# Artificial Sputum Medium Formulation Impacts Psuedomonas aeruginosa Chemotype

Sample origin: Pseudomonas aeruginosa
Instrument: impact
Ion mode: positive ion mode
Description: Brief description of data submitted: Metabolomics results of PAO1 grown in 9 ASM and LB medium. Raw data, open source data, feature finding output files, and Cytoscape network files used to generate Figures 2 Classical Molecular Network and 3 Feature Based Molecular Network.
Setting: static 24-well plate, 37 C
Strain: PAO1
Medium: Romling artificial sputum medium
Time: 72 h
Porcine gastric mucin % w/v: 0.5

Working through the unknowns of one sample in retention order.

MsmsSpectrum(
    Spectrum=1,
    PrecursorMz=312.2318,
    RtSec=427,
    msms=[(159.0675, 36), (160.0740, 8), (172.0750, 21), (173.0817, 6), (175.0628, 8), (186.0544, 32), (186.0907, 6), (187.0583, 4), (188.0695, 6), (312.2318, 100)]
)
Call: Likely formula C21H29NO ([M+H]+, ion C21H30NO+).

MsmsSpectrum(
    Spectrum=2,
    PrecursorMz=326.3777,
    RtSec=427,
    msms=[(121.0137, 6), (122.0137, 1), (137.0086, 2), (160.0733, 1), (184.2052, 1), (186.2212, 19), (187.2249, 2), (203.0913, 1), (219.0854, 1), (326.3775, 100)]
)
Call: Likely Didecyl-dimethylammonium, CCCCCCCCCC[N+](C)(C)CCCCCCCCCC or a close isomer (C22H48N, [M]+). Class: Organonitrogen compounds. A better scan would help confirm this. Estimated probability 0.76.
Structure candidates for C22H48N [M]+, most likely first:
0.27 Didecyl-dimethylammonium, CCCCCCCCCC[N+](C)(C)CCCCCCCCCC
0.73 not listed
Fragment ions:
m/z 184.2052 C12H26N+
m/z 186.2212 C12H28N+
m/z 326.3775 precursor

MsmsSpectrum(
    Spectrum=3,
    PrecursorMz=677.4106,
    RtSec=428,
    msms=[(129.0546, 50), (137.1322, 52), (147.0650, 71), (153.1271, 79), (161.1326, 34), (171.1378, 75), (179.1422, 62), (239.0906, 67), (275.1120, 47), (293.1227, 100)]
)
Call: Likely formula C34H60O13 ([M+H]+, ion C34H61O13+). Class: Fatty Acyls. Estimated probability 0.81.
Structure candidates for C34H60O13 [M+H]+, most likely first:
0.10 CCCCCCCC=CC(CC(=O)O)OC(=O)CC(CCCCCCC)OC1OC(C)C(O)C(O)C1OC1OC(C)C(O)C(O)C1O (in silico)
0.03 CCCCCC=CCCC(CC(=O)OC(CCCCCCC)CC(=O)O)OC1OC(C)C(O)C(O)C1OC1OC(C)C(O)C(O)C1O
0.87 not listed
Fragment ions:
m/z 129.0546 C6H9O3+
m/z 137.1322 C10H17+
m/z 147.0650 C6H11O4+
m/z 153.1271 C10H17O+
m/z 161.1326 C12H17+
m/z 171.1378 C10H19O2+
m/z 179.1422 C12H19O+
m/z 239.0906 C12H15O5+
m/z 275.1120 C12H19O7+
m/z 293.1227 C12H21O8+

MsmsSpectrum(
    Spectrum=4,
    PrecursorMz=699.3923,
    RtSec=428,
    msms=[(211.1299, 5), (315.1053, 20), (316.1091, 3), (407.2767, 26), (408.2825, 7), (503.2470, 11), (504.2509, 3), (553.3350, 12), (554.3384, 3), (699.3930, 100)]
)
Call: Likely formula C34H60O13 ([M+Na]+, ion C34H60NaO13+). Class: Fatty Acyls. Estimated probability 0.99.
Structure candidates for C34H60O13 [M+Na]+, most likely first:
0.12 CCCCCCCC=CC(CC(=O)O)OC(=O)CC(CCCCCCC)OC1OC(C)C(O)C(O)C1OC1OC(C)C(O)C(O)C1O (in silico)
0.88 not listed
Fragment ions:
m/z 211.1299 C10H20NaO3+
m/z 699.3930 precursor

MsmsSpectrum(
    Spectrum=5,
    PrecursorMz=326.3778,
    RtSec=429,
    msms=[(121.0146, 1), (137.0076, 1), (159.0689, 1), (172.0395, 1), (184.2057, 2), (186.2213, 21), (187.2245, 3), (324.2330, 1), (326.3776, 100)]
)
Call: Composition C22H48N+; not identified further. Class: Organonitrogen compounds. A better scan would help confirm this. Estimated probability 0.96.
Fragment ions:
m/z 184.2057 C12H26N+
m/z 186.2213 C12H28N+
m/z 326.3776 precursor

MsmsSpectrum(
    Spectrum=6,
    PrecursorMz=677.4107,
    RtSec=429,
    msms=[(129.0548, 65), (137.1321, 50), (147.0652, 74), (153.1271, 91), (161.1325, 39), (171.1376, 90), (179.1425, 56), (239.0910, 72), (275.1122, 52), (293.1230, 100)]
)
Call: Likely formula C34H60O13 ([M+H]+, ion C34H61O13+). Estimated probability 0.81.
Structure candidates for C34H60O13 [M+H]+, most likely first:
0.10 CCCCCCCC=CC(CC(=O)O)OC(=O)CC(CCCCCCC)OC1OC(C)C(O)C(O)C1OC1OC(C)C(O)C(O)C1O (in silico)
0.03 CCCCCC=CCCC(CC(=O)OC(CCCCCCC)CC(=O)O)OC1OC(C)C(O)C(O)C1OC1OC(C)C(O)C(O)C1O
0.87 not listed
Fragment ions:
m/z 129.0548 C6H9O3+
m/z 137.1321 C10H17+
m/z 147.0652 C6H11O4+
m/z 153.1271 C10H17O+
m/z 161.1325 C12H17+
m/z 171.1376 C10H19O2+
m/z 179.1425 C12H19O+
m/z 239.0910 C12H15O5+
m/z 275.1122 C12H19O7+
m/z 293.1230 C12H21O8+

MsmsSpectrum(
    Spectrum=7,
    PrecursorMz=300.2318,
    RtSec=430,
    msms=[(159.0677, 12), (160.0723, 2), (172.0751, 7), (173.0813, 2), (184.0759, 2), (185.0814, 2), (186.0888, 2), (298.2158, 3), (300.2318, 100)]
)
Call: Tentatively 2-Undecyl-4(1H)-quinolinone, CCCCCCCCCCCc1cc(=O)c2ccccc2[nH]1 or a related isomer (C20H29NO, [M+H]+). Class: Quinolines and derivatives. Estimated probability 0.68.
Structure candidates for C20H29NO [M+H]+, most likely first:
0.68 2-Undecyl-4(1H)-quinolinone, CCCCCCCCCCCc1cc(=O)c2ccccc2[nH]1
0.32 not listed
Fragment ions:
m/z 159.0677 C10H9NO+•
m/z 172.0751 C11H10NO+
m/z 300.2318 precursor

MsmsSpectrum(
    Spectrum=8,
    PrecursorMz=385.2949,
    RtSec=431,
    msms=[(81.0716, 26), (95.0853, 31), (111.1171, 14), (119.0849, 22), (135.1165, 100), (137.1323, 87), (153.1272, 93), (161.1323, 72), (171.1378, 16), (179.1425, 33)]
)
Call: Best ion formula, uncertain: C22H41O5+. Estimated probability 0.72.
Fragment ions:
m/z 95.0853 C7H11+
m/z 111.1171 C8H15+
m/z 119.0849 C9H11+
m/z 135.1165 C10H15+
m/z 137.1323 C10H17+
m/z 153.1272 C10H17O+
m/z 161.1323 C12H17+
m/z 171.1378 C10H19O2+
m/z 179.1425 C12H19O+

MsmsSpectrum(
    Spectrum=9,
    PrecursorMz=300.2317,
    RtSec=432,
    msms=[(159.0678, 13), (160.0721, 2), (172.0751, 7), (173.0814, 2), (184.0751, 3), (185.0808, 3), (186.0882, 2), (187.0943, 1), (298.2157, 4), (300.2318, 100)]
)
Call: Tentatively 2-Undecyl-4(1H)-quinolinone, CCCCCCCCCCCc1cc(=O)c2ccccc2[nH]1 or a related isomer (C20H29NO, [M+H]+). Class: Quinolines and derivatives. Estimated probability 0.68.
Structure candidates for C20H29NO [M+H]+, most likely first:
0.68 2-Undecyl-4(1H)-quinolinone, CCCCCCCCCCCc1cc(=O)c2ccccc2[nH]1
0.32 not listed
Fragment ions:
m/z 159.0678 C10H9NO+•
m/z 172.0751 C11H10NO+
m/z 300.2318 precursor

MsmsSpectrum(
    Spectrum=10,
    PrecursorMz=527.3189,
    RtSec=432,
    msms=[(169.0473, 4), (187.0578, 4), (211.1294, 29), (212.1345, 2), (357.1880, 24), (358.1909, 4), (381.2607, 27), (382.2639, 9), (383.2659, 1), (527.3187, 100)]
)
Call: Likely Rha-C10-C10, CCCCCCCC(CC(=O)O)OC(=O)CC(CCCCCCC)OC1OC(C)C(O)C(O)C1O or a close isomer (C26H48O9, [M+Na]+). Estimated probability 0.81.
Structure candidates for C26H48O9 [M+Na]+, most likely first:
0.81 Rha-C10-C10, CCCCCCCC(CC(=O)O)OC(=O)CC(CCCCCCC)OC1OC(C)C(O)C(O)C1O
0.19 not listed
Fragment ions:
m/z 169.0473 C6H10NaO4+
m/z 187.0578 C6H12NaO5+
m/z 211.1294 C10H20NaO3+
m/z 357.1880 C16H30NaO7+
m/z 381.2607 C20H38NaO5+
m/z 527.3187 precursor

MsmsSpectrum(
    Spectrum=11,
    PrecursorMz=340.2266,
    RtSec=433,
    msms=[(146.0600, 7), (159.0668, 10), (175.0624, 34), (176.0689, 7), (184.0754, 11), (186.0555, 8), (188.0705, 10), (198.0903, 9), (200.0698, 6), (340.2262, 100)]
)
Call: Ranked ion formulas (unconfirmed): C22H30NO2+, score 0.81. The first would be C22H29NO2 as [M+H]+. Under C22H30NO2+: main product ions: 200.0698 C12H10NO2+, 198.0903 C13H12NO+, 188.0705 C11H10NO2+, 186.0555 C11H8NO2+, 184.0754 C12H10NO+, 146.0600 C9H8NO+.

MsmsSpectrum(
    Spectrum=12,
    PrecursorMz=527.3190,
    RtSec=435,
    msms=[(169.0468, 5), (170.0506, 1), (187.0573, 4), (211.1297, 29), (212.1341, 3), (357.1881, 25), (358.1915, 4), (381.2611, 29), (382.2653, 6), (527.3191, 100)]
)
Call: Likely Rha-C10-C10, CCCCCCCC(CC(=O)O)OC(=O)CC(CCCCCCC)OC1OC(C)C(O)C(O)C1O or a close isomer (C26H48O9, [M+Na]+). Estimated probability 0.81.
Structure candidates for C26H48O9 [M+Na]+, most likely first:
0.81 Rha-C10-C10, CCCCCCCC(CC(=O)O)OC(=O)CC(CCCCCCC)OC1OC(C)C(O)C(O)C1O
0.19 not listed
Fragment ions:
m/z 169.0468 C6H10NaO4+
m/z 187.0573 C6H12NaO5+
m/z 211.1297 C10H20NaO3+
m/z 357.1881 C16H30NaO7+
m/z 381.2611 C20H38NaO5+
m/z 527.3191 precursor

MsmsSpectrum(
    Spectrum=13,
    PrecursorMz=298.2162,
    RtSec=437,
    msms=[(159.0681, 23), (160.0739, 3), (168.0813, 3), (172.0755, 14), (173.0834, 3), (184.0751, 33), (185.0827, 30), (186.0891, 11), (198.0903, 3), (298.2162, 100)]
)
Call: Ranked ion formulas (unconfirmed): C20H28NO+, score 0.89. The first would be C20H27NO as [M+H]+. Under C20H28NO+: fragments: 198.0903 C13H12NO+, 184.0751 C12H10NO+, 172.0755 C11H10NO+, 168.0813 C12H10N+.

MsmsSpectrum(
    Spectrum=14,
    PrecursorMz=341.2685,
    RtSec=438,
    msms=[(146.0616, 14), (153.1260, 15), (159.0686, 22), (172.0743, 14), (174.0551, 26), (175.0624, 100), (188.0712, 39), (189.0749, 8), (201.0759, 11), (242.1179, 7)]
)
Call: Unassigned.

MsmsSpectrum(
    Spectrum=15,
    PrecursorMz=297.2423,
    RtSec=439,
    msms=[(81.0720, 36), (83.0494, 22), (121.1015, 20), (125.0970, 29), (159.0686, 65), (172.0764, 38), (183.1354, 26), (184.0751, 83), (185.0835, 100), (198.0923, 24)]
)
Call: Small ions: 121.1015 C9H13+, 83.0494 C5H7O+.
